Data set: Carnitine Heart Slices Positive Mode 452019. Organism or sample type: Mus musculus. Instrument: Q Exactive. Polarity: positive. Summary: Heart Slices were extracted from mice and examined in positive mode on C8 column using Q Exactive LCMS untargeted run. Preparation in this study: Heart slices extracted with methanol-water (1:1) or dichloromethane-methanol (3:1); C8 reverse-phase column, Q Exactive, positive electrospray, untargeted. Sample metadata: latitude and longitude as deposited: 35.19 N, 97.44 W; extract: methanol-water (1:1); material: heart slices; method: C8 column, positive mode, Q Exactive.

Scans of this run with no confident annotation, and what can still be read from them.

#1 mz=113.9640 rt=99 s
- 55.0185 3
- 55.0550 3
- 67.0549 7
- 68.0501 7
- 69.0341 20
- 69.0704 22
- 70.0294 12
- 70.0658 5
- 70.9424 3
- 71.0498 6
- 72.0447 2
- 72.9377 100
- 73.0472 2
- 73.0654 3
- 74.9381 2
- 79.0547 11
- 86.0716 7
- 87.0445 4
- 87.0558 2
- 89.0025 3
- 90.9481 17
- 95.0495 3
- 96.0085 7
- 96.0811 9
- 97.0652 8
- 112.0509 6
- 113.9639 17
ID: Reads as iron adduct ion (FeC2H4NO+). This scan alone may not settle the call.

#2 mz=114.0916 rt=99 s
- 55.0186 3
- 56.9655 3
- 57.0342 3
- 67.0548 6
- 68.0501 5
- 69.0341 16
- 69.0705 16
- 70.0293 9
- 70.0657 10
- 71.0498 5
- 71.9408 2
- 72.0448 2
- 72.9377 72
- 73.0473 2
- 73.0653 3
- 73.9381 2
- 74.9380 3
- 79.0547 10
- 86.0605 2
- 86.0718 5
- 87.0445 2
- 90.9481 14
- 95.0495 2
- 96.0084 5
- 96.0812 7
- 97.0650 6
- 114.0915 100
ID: Ion C6H12NO+, likely [M+H]+ of C6H11NO; structure open.

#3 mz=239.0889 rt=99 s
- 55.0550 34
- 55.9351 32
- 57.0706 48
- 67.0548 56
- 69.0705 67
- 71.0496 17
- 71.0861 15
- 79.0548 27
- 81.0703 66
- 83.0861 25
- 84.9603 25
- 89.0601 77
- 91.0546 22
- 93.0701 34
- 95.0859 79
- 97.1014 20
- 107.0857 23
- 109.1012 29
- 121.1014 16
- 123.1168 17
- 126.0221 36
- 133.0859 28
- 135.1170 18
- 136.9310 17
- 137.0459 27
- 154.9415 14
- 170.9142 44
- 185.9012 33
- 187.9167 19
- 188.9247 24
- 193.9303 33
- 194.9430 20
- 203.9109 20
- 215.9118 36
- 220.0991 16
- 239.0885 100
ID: Fragments with one fitting formula: 109.1012 C8H13+, 107.0857 C8H11+, 97.1014 C7H13+, 95.0859 C7H11+, 93.0701 C7H9+, 89.0601 C4H9O2+, 83.0861 C6H11+, 81.0703 C6H9+, 79.0548 C6H7+, 71.0861 C5H11+, 71.0496 C4H7O+, 69.0705 C5H9+, 67.0548 C5H7+, 57.0706 C4H9+, 55.0550 C4H7+. Commonly read as 89.0601 (polyethylene glycol unit), though other structures fit.

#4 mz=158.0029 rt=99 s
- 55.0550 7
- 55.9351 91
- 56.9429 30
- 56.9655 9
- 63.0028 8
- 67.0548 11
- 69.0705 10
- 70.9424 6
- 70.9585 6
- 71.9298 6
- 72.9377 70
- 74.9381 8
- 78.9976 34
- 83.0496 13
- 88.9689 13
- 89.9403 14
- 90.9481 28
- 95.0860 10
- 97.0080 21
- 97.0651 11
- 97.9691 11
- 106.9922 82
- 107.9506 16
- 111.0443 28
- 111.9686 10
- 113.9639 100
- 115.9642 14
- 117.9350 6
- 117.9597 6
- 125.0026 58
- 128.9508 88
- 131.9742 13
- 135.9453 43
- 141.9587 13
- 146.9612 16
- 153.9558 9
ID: Reads as inorganic or metal-containing ion.

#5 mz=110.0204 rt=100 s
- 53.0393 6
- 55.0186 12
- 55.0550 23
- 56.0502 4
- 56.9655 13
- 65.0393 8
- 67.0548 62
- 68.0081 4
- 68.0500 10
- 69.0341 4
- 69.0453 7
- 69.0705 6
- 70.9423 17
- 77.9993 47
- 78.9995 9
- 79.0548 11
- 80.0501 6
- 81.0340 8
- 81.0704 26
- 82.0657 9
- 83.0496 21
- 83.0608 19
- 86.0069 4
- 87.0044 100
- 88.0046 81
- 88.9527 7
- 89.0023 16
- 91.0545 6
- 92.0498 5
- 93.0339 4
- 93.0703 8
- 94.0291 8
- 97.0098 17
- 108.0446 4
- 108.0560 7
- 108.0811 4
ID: Fragments with one fitting formula: 65.0393 C5H5+, 55.0186 C3H3O+.

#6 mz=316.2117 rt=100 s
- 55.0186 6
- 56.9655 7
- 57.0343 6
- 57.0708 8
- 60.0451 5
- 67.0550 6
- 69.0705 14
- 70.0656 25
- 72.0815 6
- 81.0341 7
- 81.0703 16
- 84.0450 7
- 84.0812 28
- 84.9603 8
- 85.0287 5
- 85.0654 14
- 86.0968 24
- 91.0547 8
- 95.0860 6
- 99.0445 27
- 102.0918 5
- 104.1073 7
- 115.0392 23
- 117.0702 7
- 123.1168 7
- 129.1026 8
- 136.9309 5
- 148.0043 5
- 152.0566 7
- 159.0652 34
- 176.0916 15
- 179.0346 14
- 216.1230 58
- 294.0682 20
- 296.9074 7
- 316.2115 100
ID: Ion C16H30NO5+, likely [M+H]+ of C16H29NO5; structure open.
Peaks:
- m/z 316.2115 C16H30NO5+ (precursor)
- m/z 216.1230 C10H18NO4+
- m/z 176.0916 C7H14NO4+
- m/z 159.0652 C7H11O4+
- m/z 152.0566 C4H10NO5+
- m/z 123.1168 C9H15+
- m/z 117.0702 C9H9+
- m/z 115.0392 C5H7O3+
- m/z 104.1073 C5H14NO+
- m/z 102.0918 C5H12NO+
- m/z 99.0445 C5H7O2+
- m/z 95.0860 C7H11+
- m/z 91.0547 C7H7+
- m/z 86.0968 C5H12N+
- m/z 85.0654 C5H9O+
- m/z 85.0287 C4H5O2+
- m/z 84.0812 C5H10N+
- m/z 84.0450 C4H6NO+
- m/z 81.0703 C6H9+
- m/z 81.0341 C5H5O+
- m/z 72.0815 C4H10N+
- m/z 70.0656 C4H8N+
- m/z 69.0705 C5H9+
- m/z 67.0550 C5H7+
- m/z 60.0451 C2H6NO+
- m/z 57.0708 C4H9+
- m/z 57.0343 C3H5O+
- m/z 55.0186 C3H3O+
Candidates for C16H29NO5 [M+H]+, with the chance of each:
- COC(=O)CCC(=O)OCCN1C(C)(C)CC(O)CC1(C)C, p=0.48
- C=C(CC(=O)OC)OOCCN1C(C)(C)CC(O)CC1(C)C, p=0.12
- something else, p=0.40

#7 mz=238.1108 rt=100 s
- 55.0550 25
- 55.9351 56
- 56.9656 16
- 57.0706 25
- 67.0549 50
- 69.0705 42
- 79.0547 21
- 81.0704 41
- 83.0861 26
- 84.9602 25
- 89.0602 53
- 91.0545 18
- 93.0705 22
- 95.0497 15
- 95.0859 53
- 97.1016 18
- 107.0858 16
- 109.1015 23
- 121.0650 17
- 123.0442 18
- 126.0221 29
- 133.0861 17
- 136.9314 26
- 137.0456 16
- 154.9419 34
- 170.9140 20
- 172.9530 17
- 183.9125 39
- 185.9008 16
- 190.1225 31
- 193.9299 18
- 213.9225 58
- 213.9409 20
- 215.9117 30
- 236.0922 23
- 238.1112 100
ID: Fragments with one fitting formula: 109.1015 C8H13+, 107.0858 C8H11+, 97.1016 C7H13+, 95.0859 C7H11+, 93.0705 C7H9+, 91.0545 C7H7+, 89.0602 C4H9O2+, 83.0861 C6H11+, 81.0704 C6H9+, 79.0547 C6H7+, 69.0705 C5H9+, 67.0549 C5H7+, 57.0706 C4H9+, 55.0550 C4H7+. Commonly read as 91.0545 (benzyl or tropylium), 89.0602 (polyethylene glycol unit), though other structures fit.

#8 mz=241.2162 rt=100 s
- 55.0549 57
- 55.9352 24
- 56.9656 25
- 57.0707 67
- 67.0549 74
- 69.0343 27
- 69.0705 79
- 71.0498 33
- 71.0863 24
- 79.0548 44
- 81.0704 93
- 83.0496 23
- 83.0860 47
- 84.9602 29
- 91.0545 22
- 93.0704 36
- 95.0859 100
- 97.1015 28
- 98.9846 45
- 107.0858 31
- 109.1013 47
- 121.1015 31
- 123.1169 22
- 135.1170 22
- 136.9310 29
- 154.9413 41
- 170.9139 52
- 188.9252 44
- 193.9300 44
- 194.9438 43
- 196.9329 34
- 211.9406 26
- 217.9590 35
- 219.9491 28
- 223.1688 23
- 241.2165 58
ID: Fragments with one fitting formula: 123.1169 C9H15+, 109.1013 C8H13+, 97.1015 C7H13+, 95.0859 C7H11+, 83.0860 C6H11+, 83.0496 C5H7O+, 81.0704 C6H9+, 71.0863 C5H11+, 71.0498 C4H7O+, 69.0705 C5H9+, 69.0343 C4H5O+, 67.0549 C5H7+, 57.0707 C4H9+, 55.0549 C4H7+.

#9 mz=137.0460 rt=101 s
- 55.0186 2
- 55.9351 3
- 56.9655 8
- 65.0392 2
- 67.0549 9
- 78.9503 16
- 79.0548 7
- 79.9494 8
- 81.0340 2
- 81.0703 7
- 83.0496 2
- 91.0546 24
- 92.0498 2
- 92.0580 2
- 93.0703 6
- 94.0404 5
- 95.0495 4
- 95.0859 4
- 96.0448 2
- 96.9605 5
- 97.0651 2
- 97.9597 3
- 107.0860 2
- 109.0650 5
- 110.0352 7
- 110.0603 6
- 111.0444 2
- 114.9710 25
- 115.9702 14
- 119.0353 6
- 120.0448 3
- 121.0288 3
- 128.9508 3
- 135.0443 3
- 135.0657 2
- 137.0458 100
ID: Tentative composition C5H5N4O+.

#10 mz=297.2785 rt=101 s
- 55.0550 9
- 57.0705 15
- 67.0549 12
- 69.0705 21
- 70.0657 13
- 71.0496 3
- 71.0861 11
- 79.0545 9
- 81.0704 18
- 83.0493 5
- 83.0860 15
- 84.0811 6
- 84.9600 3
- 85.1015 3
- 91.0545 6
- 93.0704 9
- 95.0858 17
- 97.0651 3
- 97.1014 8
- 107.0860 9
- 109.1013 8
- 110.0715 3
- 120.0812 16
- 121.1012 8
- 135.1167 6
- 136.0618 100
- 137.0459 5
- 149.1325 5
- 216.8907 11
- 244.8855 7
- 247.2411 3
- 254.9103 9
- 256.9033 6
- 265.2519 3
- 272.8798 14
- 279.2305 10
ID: Fragments with one fitting formula: 109.1013 C8H13+, 97.1014 C7H13+, 95.0858 C7H11+, 93.0704 C7H9+, 91.0545 C7H7+, 84.0811 C5H10N+, 83.0860 C6H11+, 81.0704 C6H9+, 79.0545 C6H7+, 71.0861 C5H11+, 70.0657 C4H8N+, 69.0705 C5H9+, 67.0549 C5H7+, 57.0705 C4H9+, 55.0550 C4H7+.

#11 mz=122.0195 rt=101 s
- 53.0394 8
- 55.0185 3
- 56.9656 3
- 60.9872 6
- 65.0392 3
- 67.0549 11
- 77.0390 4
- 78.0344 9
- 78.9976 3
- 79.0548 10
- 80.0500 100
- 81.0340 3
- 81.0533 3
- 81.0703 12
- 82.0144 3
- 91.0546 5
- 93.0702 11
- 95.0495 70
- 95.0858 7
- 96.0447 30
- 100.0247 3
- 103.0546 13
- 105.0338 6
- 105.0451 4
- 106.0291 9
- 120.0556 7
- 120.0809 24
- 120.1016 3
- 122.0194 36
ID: Unassigned.

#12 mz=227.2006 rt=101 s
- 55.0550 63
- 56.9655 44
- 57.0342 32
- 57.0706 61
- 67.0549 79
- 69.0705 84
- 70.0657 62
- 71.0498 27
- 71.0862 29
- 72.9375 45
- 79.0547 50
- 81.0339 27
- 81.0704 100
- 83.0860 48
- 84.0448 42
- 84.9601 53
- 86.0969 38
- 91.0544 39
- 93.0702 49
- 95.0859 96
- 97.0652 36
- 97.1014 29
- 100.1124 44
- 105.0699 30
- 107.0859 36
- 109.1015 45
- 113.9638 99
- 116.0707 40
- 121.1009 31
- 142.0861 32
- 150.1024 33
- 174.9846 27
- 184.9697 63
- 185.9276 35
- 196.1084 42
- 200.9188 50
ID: Fragments with one fitting formula: 109.1015 C8H13+, 97.1014 C7H13+, 97.0652 C6H9O+, 95.0859 C7H11+, 83.0860 C6H11+, 81.0704 C6H9+, 71.0862 C5H11+, 71.0498 C4H7O+, 69.0705 C5H9+, 67.0549 C5H7+, 57.0706 C4H9+, 57.0342 C3H5O+, 55.0550 C4H7+.

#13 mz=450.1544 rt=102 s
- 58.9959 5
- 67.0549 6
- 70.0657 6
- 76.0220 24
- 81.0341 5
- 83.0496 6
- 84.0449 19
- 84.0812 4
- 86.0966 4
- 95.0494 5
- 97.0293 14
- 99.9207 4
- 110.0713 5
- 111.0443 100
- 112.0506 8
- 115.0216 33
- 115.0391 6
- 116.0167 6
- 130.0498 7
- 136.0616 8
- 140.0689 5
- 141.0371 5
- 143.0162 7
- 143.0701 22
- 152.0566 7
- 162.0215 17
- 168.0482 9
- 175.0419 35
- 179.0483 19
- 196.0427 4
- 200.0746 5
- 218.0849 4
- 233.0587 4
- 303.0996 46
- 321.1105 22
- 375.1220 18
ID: Fragments with one fitting formula: 130.0498 C5H8NO3+, 115.0391 C5H7O3+, 112.0506 C4H6N3O+, 111.0443 C6H7O2+, 97.0293 C5H5O2+, 84.0449 C4H6NO+, 83.0496 C5H7O+, 70.0657 C4H8N+, 67.0549 C5H7+. Commonly read as 84.0449 (glutamate or glutamine fragment), though other structures fit.

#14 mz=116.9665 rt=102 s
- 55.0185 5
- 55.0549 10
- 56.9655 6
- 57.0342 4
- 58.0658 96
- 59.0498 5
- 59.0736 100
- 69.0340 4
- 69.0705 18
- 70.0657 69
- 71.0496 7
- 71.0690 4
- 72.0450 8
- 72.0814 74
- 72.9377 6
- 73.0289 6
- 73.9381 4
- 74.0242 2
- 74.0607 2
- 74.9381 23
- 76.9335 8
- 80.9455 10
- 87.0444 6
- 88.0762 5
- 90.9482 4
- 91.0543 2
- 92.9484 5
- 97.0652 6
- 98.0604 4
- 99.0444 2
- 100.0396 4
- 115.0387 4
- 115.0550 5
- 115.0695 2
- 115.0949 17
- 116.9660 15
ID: Mass differences fit 2 H2O to 80.9455.

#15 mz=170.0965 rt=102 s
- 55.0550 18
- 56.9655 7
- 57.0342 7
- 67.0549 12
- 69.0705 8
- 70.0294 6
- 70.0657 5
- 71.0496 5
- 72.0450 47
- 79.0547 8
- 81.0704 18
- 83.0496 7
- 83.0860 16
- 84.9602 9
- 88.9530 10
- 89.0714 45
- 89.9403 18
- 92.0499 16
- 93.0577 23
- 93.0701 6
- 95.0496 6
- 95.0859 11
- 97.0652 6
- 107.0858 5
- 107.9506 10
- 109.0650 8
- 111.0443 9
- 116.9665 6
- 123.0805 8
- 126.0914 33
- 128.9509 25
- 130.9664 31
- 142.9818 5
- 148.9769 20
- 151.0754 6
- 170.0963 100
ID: Tentative composition C12H12N+. Much of the strong signal is not assigned to this ion.

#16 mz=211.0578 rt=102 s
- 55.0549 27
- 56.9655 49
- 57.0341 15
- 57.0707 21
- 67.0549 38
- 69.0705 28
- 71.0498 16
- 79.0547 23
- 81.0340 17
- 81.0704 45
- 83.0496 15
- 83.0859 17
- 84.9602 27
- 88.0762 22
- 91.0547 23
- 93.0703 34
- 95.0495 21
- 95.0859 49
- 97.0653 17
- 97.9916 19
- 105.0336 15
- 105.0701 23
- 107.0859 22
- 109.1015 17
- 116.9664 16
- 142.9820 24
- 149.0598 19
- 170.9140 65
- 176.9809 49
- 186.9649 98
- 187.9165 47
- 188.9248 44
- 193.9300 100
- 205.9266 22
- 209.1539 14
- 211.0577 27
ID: Fragments with one fitting formula: 97.0653 C6H9O+, 95.0495 C6H7O+, 83.0859 C6H11+, 83.0496 C5H7O+, 81.0704 C6H9+, 81.0340 C5H5O+, 79.0547 C6H7+, 71.0498 C4H7O+, 69.0705 C5H9+, 67.0549 C5H7+, 57.0707 C4H9+, 57.0341 C3H5O+, 55.0549 C4H7+.
